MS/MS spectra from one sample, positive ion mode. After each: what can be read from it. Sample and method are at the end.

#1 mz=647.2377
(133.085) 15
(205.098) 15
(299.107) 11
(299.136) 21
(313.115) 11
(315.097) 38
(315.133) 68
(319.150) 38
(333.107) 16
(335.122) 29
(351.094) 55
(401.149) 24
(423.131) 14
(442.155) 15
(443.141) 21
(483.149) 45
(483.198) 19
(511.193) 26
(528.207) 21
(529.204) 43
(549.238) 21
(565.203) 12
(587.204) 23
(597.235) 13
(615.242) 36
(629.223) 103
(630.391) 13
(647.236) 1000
Ranked ion formulas (unconfirmed): C36H36N2NaO8+ 0.31. tR 0.4 min.

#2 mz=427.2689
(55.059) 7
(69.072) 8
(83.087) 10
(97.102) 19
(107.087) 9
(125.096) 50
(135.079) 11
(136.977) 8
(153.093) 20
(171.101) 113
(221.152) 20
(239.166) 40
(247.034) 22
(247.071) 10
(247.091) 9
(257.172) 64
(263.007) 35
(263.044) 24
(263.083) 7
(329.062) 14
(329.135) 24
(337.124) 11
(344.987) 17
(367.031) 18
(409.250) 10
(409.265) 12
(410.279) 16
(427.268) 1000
Composition C23H39O7+; not identified further. Another ion of the same compound would help confirm this. tR 0.4 min.

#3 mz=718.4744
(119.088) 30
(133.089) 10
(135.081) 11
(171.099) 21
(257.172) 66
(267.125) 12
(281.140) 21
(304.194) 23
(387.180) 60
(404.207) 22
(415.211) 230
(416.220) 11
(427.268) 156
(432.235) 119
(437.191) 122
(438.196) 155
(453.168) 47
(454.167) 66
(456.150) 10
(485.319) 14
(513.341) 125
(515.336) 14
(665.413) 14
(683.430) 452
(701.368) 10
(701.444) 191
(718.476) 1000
Unknown. tR 0.5 min.

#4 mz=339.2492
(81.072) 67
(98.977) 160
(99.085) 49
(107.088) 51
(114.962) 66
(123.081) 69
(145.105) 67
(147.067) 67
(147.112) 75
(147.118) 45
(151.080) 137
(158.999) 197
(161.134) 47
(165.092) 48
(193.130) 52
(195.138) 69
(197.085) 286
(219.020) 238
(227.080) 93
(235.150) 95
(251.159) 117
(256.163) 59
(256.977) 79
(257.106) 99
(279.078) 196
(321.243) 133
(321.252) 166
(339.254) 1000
Small ions: 147.112 C6H15N2O2+, 123.081 C8H11O+. tR 0.6 min.

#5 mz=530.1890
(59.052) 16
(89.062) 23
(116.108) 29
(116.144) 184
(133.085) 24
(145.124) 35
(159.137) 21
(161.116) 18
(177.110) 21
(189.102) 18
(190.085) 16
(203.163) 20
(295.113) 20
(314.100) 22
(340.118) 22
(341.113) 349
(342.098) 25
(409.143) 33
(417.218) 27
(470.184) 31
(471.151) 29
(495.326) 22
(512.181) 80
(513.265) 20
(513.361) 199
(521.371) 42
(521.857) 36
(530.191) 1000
Precursor loses H2O to 512.181. Small ions: 116.144 C7H18N+, 116.108 C6H14NO+. tR 0.6 min.

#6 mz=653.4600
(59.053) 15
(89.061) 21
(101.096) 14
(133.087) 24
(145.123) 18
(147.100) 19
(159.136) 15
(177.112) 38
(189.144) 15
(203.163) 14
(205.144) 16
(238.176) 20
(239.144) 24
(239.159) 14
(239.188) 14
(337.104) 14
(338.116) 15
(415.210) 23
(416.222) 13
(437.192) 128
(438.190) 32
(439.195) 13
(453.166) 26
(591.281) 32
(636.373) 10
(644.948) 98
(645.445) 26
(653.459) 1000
Small ions: 145.123 C8H17O2+, 133.087 C6H13O3+. Commonly read as 133.087 (polyethylene glycol unit), though other structures fit. tR 0.6 min.

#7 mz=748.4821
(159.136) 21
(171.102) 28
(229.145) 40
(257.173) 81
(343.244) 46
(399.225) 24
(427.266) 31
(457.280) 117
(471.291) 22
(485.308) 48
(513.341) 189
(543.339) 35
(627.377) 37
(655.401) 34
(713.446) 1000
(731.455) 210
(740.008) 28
Precursor loses NH3 to 731.455, H2O + NH3 to 713.446. tR 0.8 min.

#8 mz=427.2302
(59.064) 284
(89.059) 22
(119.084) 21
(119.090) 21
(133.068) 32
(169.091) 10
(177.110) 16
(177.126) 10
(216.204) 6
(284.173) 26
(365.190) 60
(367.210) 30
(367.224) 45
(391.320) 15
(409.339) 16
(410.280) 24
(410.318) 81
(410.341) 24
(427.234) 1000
Precursor loses C2H4O2 to 367.210. Small ions: 89.059 C4H9O2+. tR 0.9 min.

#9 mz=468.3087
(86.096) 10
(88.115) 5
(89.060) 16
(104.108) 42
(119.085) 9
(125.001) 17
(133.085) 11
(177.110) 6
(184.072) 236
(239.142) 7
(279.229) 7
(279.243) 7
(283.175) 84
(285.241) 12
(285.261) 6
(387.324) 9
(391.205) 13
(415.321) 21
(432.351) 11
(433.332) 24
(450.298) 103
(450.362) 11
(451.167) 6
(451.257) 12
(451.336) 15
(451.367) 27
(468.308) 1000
Composition C22H47NO7P+; not identified further. A better scan would help confirm this. tR 1.1 min.

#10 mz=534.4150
(88.114) 38
(95.085) 31
(111.081) 34
(119.083) 31
(209.157) 64
(239.131) 33
(249.164) 34
(287.200) 36
(315.220) 38
(337.225) 83
(365.237) 58
(385.271) 35
(389.269) 41 C24H37O4+ loss of C8H19NO
(401.261) 36
(401.270) 67
(403.269) 46
(417.295) 76
(417.311) 36
(453.378) 72
(463.351) 265
(474.296) 120
(475.238) 46
(481.369) 161 C32H49O3+ loss of 2 H2O + NH3
(499.376) 1000 C32H51O4+ loss of H2O + NH3
(516.370) 32
(517.217) 40
(517.317) 32
(517.389) 455 C32H53O5+ loss of NH3
Best ion formula, uncertain: C32H56NO5+. tR 1.2 min.

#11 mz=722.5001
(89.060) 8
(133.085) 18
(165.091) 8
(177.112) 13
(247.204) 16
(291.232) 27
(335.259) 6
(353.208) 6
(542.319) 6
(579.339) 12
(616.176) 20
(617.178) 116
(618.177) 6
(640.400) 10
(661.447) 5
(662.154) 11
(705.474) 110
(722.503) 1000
Precursor loses NH3 to 705.474. Small ions: 89.060 C4H9O2+. tR 1.3 min.

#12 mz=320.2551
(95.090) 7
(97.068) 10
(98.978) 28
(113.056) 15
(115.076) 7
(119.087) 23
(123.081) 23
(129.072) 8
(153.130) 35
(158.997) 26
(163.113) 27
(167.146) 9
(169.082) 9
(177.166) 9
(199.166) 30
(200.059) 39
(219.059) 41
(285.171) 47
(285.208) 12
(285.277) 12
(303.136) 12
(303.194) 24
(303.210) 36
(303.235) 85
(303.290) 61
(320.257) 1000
No confident match or formula. tR 1.3 min.

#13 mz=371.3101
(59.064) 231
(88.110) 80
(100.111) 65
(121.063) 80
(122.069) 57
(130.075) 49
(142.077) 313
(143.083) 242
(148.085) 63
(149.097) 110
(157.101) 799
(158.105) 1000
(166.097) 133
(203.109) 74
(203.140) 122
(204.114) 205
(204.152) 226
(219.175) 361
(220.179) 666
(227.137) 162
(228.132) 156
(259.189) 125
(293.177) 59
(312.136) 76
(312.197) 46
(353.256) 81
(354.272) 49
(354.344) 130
Small ions: 166.097 C8H12N3O+, 157.101 C12H13+, 149.097 C10H13O+, 100.111 C6H14N+. tR 1.5 min.

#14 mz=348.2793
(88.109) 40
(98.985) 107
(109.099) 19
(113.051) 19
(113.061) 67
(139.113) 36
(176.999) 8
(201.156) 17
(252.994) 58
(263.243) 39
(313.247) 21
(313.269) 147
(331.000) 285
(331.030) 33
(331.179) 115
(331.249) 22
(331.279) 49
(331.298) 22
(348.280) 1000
Small ions: 139.113 C9H15O+, 113.061 C6H9O2+. tR 1.6 min.

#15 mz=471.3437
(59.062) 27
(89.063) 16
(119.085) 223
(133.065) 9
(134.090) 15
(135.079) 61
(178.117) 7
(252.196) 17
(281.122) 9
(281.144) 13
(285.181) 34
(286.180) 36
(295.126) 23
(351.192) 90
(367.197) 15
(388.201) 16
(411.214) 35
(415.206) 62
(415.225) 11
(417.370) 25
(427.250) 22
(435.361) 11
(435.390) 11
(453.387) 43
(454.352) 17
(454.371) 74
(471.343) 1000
Composition C28H48NaO4+; not identified further. Another ion of the same compound would help confirm this. tR 1.7 min.

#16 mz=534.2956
(104.109) 25
(161.133) 13 C12H17+
(184.073) 25
(221.150) 25
(343.182) 14 C16H33KO3P+ loss of C8H17NO4
(393.280) 7
(397.051) 7
(431.202) 8
(463.353) 9
(475.225) 170 C21H41KO7P+ loss of C3H9N
(481.358) 13
(493.122) 7
(499.353) 11
(499.376) 35
(516.345) 8
(517.266) 20 C24H47KO7P+ loss of NH3
(517.390) 65
(534.292) 1000 precursor
Tentatively the lipid LPC 16:0 (C24H50NO7P, [M+K]+). Another ion of the same compound would help confirm this. tR 1.7 min.

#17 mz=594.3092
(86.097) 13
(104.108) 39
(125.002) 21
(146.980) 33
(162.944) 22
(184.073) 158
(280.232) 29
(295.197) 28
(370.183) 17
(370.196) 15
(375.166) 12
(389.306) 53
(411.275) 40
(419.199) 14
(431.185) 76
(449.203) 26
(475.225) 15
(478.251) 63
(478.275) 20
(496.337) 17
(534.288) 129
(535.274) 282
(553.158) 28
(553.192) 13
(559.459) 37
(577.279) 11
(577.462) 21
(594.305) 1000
Precursor loses C2H4O2 to 534.288. Small ions: 104.108 C5H14NO+. tR 1.7 min.

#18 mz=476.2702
(85.030) 19
(120.968) 31 C2H2O4P+
(133.090) 15
(146.000) 14
(195.008) 16
(313.274) 112 C19H37O3+ loss of C2H7NNaO4P
(328.238) 14
(353.273) 36
(364.179) 11
(415.226) 131
(420.236) 39
(431.188) 12
(433.231) 543 C19H39NaO7P+ loss of C2H5N
(441.319) 128
(459.286) 51
(474.742) 17
(476.273) 1000 precursor
Tentatively the lipid LPE 16:0 (C21H44NO7P, [M+Na]+). tR 1.7 min.

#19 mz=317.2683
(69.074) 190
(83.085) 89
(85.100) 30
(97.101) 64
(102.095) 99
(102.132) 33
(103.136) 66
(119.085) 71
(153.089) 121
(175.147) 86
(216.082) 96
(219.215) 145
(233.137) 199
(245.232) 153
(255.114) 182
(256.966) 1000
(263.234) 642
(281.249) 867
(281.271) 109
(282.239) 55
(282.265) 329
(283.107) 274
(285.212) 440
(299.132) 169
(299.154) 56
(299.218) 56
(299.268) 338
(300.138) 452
Precursor loses 2 H2O to 281.249. Small ions: 97.101 C7H13+, 83.085 C6H11+. tR 1.8 min.

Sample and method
Species: Homo sapiens
Method: positive mode
Material: postmortem serum
Clinical group: control (non-SIDS death)
Data set: Metabolomics Workbench ST000673 - GNPS - Lipidomics in (SIDS) Sudden Infant Death Syndrome
